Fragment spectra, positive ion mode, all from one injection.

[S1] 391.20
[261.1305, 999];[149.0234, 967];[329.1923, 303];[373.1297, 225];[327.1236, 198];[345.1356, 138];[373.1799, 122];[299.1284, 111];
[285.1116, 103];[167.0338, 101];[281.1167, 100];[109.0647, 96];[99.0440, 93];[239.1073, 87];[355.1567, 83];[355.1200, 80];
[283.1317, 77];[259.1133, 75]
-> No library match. No confident formula. Small ions: 99.0440 C5H7O2+. RT = 263 s

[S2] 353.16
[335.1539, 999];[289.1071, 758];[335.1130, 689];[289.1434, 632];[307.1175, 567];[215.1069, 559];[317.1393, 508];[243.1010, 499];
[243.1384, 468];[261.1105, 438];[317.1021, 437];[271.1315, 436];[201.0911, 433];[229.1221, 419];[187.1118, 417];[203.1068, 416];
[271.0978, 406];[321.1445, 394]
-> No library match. No confident formula. RT = 266 s

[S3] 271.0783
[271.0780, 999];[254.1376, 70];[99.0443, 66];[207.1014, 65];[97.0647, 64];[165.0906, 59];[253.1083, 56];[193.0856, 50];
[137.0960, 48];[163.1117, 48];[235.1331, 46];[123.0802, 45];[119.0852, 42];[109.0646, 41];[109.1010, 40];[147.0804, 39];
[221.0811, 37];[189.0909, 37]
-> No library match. No confident formula. Small ions: 119.0852 C9H11+, 99.0443 C5H7O2+. RT = 266 s

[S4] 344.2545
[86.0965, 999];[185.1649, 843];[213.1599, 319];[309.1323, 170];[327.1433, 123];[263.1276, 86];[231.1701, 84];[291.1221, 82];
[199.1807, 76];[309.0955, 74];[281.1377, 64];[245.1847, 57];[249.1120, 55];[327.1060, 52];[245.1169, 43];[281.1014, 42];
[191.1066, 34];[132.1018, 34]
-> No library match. No confident formula. Small ions: 86.0965 C5H12N+. Often a marker: 86.0965 (leucine or isoleucine immonium); isomers are possible. RT = 272 s

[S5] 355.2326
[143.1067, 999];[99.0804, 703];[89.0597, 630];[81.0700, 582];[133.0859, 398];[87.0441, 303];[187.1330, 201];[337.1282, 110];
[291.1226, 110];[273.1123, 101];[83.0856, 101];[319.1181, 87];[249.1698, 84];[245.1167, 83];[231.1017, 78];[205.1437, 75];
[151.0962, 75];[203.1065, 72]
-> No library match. No confident formula. Small ions: 143.1067 C8H15O2+, 133.0859 C6H13O3+, 99.0804 C6H11O+, 89.0597 C4H9O2+, 87.0441 C4H7O2+, 83.0856 C6H11+, 81.0700 C6H9+. Often a marker: 133.0859 (polyethylene glycol unit), 89.0597 (polyethylene glycol unit); isomers are possible. RT = 275 s

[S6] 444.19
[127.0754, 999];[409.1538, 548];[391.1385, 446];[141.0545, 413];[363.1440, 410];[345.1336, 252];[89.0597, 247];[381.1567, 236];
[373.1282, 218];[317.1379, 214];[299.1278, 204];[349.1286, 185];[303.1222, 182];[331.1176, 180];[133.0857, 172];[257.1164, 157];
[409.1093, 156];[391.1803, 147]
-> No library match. No confident formula. Small ions: 127.0754 C7H11O2+, 89.0597 C4H9O2+. Often a marker: 89.0597 (polyethylene glycol unit); isomers are possible. RT = 275 s

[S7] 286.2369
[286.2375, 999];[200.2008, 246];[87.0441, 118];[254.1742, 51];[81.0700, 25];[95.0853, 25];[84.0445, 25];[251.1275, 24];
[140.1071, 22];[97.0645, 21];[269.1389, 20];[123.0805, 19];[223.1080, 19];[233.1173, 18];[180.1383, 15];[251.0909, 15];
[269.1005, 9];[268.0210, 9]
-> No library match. No confident formula. Small ions: 140.1071 C8H14NO+, 95.0853 C7H11+, 87.0441 C4H7O2+, 84.0445 C4H6NO+, 81.0700 C6H9+. RT = 276 s

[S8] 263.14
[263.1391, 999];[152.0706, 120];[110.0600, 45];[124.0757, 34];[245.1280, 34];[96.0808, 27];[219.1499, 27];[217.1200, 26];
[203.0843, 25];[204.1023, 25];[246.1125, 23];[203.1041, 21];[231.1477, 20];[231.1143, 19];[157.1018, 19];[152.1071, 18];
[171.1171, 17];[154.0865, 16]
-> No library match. No confident formula. Small ions: 171.1171 C13H15+, 157.1018 C12H13+, 154.0865 C8H12NO2+, 152.1071 C9H14NO+, 152.0706 C8H10NO2+, 124.0757 C7H10NO+, 110.0600 C6H8NO+, 96.0808 C6H10N+. RT = 280 s

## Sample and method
Source given for the study: environmental samples
Mass spectrometer: Q Exactive
Preparation in this study: Dissolved organic matter extracted by solid phase extraction (PPL); untargeted LC-MS/MS on a Q Exactive.
Study design: Coral reef dissolved organic matter was extracted from incubation experiments in Hawaii and analysed by untargeted LC-MS/MS. The design likely compares incubations with different benthic organisms and water sources.
Sample: material: coral reef dissolved organic matter (PPL extract); extract: solid phase extraction PPL; setting: coral reef incubation experiment
Data set: Coral reef DOM - REACTOME Hawaii 2017
MassIVE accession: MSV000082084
